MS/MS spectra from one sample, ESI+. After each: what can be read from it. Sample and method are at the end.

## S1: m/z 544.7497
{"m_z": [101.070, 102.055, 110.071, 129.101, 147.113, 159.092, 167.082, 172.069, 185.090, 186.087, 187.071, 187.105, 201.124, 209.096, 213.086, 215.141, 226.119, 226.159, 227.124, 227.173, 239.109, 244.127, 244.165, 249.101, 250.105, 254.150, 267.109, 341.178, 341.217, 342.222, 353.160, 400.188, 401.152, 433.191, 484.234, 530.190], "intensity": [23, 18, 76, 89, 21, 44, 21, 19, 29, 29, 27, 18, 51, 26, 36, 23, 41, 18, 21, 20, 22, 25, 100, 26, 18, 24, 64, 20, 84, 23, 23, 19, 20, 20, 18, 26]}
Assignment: By mass alone: 102.055 C4H8NO2+, 101.070 C4H9N2O+. Formula: undetermined. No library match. RT 221 s.

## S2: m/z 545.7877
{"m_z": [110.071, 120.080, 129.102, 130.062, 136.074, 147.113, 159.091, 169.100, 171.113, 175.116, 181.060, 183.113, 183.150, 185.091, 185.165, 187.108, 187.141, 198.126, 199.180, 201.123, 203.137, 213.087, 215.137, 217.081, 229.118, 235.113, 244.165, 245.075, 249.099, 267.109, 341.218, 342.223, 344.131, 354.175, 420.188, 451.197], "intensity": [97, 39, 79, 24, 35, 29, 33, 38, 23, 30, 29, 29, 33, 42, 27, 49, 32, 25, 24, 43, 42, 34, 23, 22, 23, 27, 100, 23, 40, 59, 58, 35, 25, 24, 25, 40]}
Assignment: By mass alone: 159.091 C10H11N2+. Formula: undetermined. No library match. RT 223 s.

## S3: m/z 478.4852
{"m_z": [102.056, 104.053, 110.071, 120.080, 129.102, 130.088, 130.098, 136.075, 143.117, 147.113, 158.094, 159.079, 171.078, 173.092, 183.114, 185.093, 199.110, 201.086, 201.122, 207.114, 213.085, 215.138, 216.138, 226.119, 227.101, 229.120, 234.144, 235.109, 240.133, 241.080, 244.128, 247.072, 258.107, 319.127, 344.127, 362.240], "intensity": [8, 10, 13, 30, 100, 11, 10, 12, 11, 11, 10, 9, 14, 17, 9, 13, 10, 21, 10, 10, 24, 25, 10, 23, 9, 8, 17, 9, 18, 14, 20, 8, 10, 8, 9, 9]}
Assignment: By mass alone: 102.056 C4H8NO2+. Formula: undetermined. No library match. RT 224 s.

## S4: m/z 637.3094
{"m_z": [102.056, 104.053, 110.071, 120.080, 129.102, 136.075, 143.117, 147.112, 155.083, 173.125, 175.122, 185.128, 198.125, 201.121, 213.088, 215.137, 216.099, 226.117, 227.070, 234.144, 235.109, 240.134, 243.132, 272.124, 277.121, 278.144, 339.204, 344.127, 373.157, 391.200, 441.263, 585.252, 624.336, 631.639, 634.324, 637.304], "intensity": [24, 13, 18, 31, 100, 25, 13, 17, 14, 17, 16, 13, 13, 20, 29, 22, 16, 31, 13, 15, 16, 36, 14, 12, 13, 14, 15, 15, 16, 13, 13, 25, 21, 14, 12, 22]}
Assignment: By mass alone: 147.112 C6H15N2O2+, 102.056 C4H8NO2+. Formula: undetermined. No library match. RT 224 s.

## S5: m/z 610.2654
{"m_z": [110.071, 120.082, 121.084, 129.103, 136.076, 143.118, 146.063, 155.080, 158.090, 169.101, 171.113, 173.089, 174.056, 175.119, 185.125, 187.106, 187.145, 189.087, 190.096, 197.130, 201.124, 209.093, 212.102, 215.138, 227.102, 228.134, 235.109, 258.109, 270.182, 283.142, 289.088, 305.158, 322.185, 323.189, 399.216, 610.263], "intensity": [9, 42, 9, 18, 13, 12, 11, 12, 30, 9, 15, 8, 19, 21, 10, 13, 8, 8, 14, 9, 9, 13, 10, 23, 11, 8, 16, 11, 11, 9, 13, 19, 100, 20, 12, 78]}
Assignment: By mass alone: 169.101 C13H13+, 120.082 C8H10N+. Formula: undetermined. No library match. RT 226 s.

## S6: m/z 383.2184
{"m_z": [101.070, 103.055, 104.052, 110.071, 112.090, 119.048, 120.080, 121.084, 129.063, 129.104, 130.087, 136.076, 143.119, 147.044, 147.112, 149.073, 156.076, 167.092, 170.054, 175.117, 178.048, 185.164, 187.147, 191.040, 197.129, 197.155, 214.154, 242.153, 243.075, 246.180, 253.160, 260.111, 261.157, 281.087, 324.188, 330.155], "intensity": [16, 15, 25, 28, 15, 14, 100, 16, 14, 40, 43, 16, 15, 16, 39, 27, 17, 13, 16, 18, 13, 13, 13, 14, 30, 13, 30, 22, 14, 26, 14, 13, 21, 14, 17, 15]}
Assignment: By mass alone: 143.119 C7H15N2O+, 103.055 C8H7+, 101.070 C4H9N2O+. Formula: undetermined. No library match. RT 227 s.

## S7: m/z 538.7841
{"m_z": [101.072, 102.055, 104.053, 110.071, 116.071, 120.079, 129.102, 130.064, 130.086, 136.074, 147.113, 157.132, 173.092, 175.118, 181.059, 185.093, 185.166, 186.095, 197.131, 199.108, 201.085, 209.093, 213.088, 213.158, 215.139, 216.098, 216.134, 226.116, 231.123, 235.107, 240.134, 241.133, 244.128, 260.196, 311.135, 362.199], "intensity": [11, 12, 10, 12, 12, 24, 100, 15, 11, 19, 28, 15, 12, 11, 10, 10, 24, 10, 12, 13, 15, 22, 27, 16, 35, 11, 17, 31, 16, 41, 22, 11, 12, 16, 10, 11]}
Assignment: By mass alone: 116.071 C5H10NO2+, 102.055 C4H8NO2+, 101.072 C4H9N2O+. Formula: undetermined. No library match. RT 229 s.

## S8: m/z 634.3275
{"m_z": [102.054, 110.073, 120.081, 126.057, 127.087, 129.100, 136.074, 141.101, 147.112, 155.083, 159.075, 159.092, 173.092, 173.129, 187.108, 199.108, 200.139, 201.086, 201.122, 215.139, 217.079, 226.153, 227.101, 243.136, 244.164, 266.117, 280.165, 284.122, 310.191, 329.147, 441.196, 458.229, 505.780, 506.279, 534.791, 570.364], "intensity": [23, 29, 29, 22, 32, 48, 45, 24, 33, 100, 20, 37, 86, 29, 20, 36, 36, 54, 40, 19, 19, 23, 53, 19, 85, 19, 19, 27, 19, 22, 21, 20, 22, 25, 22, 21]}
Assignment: By mass alone: 147.112 C6H15N2O2+, 120.081 C8H10N+, 102.054 C4H8NO2+. Formula: undetermined. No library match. RT 230 s.

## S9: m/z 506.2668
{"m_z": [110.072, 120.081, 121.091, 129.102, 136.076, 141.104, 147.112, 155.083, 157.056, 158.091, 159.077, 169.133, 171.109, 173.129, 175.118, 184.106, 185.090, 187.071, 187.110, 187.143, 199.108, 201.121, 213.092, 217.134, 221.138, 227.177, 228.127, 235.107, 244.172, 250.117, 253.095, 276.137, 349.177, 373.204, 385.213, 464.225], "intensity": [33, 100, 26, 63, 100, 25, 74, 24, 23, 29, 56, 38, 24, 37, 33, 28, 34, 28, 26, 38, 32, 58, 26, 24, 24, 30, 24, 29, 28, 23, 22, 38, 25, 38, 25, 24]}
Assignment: By mass alone: 147.112 C6H15N2O2+, 120.081 C8H10N+. Formula: undetermined. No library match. RT 230 s.

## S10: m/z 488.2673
{"m_z": [101.072, 102.053, 110.070, 120.082, 127.088, 129.065, 129.101, 136.076, 141.103, 143.117, 147.113, 155.083, 171.110, 173.094, 177.101, 181.097, 183.113, 183.148, 185.093, 185.165, 197.126, 199.178, 200.139, 201.125, 207.114, 213.162, 228.129, 235.113, 240.101, 244.164, 255.144, 297.168, 299.142, 315.205, 321.173, 327.125], "intensity": [27, 23, 43, 89, 42, 23, 85, 100, 22, 30, 30, 36, 24, 24, 21, 28, 31, 37, 31, 26, 22, 40, 33, 31, 25, 23, 50, 21, 23, 32, 20, 30, 26, 21, 23, 22], "label": ["C4H9N2O+", "", "", "C8H10N+", "", "", "", "C8H10NO+", "C7H13N2O+", "", "C6H15N2O2+", "C7H11N2O2+", "", "", "", "C9H13N2O2+", "C9H15N2O2+", "C10H19N2O+", "C8H13N2O3+", "C10H21N2O+", "C5H17N4O4+", "", "C9H18N3O2+", "C9H17N2O3+", "C11H15N2O2+", "C11H21N2O2+", "C5H18N5O5+", "C17H15O+", "C15H14NO2+", "C11H22N3O3+", "", "", "", "C19H27N2O2+", "", ""]}
Assignment: Ion formula probably C21H38N5O8+. The call may need more than this one scan. RT 230 s.

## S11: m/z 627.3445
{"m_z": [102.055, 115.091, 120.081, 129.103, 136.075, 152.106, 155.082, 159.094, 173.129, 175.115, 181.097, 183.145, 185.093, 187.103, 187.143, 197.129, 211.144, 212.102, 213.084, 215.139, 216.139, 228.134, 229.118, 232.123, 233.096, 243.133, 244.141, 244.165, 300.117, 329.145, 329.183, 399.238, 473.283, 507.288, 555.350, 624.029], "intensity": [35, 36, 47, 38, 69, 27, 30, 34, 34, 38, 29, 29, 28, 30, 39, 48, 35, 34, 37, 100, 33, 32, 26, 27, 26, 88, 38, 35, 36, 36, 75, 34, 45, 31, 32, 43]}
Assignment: By mass alone: 120.081 C8H10N+, 102.055 C4H8NO2+. Formula: undetermined. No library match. RT 232 s.

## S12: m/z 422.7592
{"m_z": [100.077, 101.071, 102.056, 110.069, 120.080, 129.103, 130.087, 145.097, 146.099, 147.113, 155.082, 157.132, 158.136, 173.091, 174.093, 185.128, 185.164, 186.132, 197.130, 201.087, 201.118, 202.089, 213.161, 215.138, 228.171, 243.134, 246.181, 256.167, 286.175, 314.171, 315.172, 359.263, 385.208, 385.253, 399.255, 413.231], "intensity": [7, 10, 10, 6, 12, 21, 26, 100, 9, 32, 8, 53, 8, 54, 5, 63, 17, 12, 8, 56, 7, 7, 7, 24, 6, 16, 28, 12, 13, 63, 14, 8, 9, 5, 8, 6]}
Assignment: By mass alone: 101.071 C4H9N2O+, 100.077 C5H10NO+. Formula: undetermined. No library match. RT 233 s.

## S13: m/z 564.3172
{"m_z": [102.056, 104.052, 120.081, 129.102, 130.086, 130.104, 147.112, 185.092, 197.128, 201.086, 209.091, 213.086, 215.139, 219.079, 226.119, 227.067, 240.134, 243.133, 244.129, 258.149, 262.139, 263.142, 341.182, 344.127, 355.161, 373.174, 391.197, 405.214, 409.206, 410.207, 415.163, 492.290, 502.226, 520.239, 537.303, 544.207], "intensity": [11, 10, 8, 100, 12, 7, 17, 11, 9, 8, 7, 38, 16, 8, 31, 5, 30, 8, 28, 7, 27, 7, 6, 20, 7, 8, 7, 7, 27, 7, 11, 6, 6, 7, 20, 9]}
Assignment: By mass alone: 120.081 C8H10N+, 102.056 C4H8NO2+. Formula: undetermined. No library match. RT 233 s.

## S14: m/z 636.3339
{"m_z": [110.071, 120.079, 129.102, 157.097, 166.087, 171.111, 186.123, 199.108, 201.130, 202.083, 214.118, 225.159, 228.137, 244.163, 251.099, 259.101, 265.153, 273.154, 301.152, 312.168, 326.180, 329.150, 330.179, 340.161, 344.196, 354.176, 358.171, 371.192, 372.183, 425.246, 443.261, 444.268, 471.259, 539.326, 634.825, 636.333], "intensity": [32, 59, 39, 33, 41, 47, 32, 41, 33, 52, 40, 36, 33, 44, 29, 100, 46, 58, 29, 42, 39, 29, 77, 62, 58, 27, 65, 29, 33, 36, 96, 29, 56, 35, 28, 100], "label": ["C5H8N3+", "", "", "C7H13N2O2+", "C9H12NO2+", "", "C8H16N3O2+", "C9H15N2O3+", "", "", "C9H16N3O3+", "C12H21N2O2+", "", "", "C7H15N4O6+", "", "", "", "", "", "", "", "", "", "C19H26N3O3+", "", "", "C16H27N4O6+", "", "", "", "", "", "", "", "precursor"]}
Assignment: C29H46N7O9+; most likely C29H45N7O9 as [M+H]+. No structure assigned. Likely class: Polypeptides. RT 234 s.

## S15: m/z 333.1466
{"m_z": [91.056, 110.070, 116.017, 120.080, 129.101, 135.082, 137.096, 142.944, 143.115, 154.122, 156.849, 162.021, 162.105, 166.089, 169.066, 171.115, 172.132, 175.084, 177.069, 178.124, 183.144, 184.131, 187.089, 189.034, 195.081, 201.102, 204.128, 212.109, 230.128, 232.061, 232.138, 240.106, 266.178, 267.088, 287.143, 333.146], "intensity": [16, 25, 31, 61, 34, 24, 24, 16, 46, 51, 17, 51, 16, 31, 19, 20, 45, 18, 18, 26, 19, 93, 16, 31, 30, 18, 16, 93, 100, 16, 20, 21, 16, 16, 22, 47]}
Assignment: Neutral losses: CH2O2 to 287.143, C6H10O4 to 187.089. Formula: undetermined. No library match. RT 238 s.

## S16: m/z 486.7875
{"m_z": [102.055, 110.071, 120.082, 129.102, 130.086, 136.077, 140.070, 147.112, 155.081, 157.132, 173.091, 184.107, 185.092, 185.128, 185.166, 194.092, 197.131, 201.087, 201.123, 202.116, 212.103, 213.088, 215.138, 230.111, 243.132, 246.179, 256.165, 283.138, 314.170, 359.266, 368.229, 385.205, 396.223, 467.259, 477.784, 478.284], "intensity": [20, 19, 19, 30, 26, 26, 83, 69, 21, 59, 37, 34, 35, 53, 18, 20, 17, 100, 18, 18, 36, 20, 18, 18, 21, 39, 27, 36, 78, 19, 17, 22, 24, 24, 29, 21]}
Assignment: By mass alone: 147.112 C6H15N2O2+, 120.082 C8H10N+, 102.055 C4H8NO2+. Formula: undetermined. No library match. RT 241 s.

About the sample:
Mass spectrometer: maXis
Preparation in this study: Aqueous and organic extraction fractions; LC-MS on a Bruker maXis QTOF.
Run type: pooled QC
Dataset: Mouse dataset
